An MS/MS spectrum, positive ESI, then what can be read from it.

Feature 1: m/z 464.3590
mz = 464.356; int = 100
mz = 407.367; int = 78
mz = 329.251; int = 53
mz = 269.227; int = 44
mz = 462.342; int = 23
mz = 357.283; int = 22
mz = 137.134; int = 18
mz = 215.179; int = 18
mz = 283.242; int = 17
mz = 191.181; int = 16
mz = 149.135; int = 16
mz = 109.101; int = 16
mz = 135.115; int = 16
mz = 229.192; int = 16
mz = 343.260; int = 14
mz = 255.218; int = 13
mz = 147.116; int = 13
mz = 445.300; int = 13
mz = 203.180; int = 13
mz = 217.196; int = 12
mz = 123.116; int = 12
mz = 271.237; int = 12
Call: No formula scored well. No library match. Eluted at 856 s.

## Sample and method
Source: Euphorbia platyclada
Mass spectrometer: Maxis II q-TOF
Preparation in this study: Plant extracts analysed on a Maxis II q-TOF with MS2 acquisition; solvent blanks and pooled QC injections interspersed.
Material: stem
Data set: Various plant parts
Tags: Euphorbia, LC-MS
